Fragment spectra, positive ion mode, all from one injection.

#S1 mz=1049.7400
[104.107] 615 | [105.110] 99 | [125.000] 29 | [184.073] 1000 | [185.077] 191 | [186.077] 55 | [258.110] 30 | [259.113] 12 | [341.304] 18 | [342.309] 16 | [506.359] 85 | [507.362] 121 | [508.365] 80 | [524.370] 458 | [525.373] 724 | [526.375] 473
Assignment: Best ion formula, uncertain: C52H109N2O14P2+. What was isolated is the M+2 isotope of that ion. Elutes at 9.0 min.

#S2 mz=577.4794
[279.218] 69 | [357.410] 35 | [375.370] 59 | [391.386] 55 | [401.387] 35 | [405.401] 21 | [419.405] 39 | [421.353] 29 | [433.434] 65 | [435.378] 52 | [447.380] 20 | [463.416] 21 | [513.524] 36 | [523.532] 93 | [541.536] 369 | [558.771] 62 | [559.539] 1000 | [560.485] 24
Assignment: The ion is C36H65O5+. A better scan would help confirm this. Some main peaks are unassigned, so the spectrum may be mixed. Elutes at 8.6 min.

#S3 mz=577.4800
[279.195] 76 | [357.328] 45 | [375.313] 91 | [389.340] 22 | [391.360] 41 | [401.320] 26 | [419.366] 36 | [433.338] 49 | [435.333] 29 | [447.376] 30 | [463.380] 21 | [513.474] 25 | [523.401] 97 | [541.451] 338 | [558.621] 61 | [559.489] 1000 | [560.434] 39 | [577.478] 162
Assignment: The ion is C36H65O5+. A better scan would help confirm this. Some main peaks are unassigned, so the spectrum may be mixed. Elutes at 8.8 min.

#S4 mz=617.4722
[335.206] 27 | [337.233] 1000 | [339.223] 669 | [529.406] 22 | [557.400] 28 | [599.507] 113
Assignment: Best ion formula, uncertain: C36H66NaO6+. Estimated probability 0.70. Elutes at 8.8 min.

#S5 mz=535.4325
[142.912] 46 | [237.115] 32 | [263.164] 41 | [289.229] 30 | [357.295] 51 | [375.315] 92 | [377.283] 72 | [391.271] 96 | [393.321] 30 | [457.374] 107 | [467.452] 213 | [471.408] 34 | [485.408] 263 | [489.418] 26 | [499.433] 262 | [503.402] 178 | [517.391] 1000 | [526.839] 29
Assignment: Best ion formula, uncertain: C33H59O5+. A better scan would help confirm this. Some main peaks are unassigned, so the spectrum may be mixed. Elutes at 9.3 min.

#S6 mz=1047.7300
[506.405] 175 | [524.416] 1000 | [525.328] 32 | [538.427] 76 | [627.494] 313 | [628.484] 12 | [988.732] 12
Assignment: The ion is C52H109N2O14P2+. A better scan would help confirm this. Some main peaks are unassigned, so the spectrum may be mixed. Elutes at 8.9 min.

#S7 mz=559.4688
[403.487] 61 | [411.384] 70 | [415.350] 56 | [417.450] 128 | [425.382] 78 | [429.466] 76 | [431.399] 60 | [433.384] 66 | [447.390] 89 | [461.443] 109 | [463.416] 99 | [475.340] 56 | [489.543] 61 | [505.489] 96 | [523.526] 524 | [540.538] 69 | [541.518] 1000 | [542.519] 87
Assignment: The ion is C36H63O4+. A better scan would help confirm this. Elutes at 8.6 min.

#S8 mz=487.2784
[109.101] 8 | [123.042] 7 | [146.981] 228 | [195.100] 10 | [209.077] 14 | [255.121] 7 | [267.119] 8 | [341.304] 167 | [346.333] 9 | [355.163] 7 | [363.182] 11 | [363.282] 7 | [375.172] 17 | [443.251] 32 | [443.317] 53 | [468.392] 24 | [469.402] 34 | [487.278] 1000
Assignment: Fragments: 443.251 C21H41NaO6P+, 341.304 C21H41O3+, 209.077 C9H14NaO4+, 195.100 C11H15O3+, 146.981 C2H5NaO4P+. Likely formula C23H45O7P ([M+Na]+, ion C23H45NaO7P+). Likely class: Glycerophospholipids. Estimated probability 0.86. Elutes at 9.1 min.
Candidates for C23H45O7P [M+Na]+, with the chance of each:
CCCCCCCCCCCCCCCCCC(=O)OCC(O)COP1(=O)OCCO1 (in silico) (19%)
none of these (81%)

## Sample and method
Sample origin: Homo sapiens
MS platform: LTQ Velos ETD
Study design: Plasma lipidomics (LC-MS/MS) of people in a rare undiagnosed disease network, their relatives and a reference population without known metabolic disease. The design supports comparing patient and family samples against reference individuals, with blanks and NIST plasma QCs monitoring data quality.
Material: blood plasma
Clinical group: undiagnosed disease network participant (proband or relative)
Method: LC-MS/MS lipidomics positive mode
Project: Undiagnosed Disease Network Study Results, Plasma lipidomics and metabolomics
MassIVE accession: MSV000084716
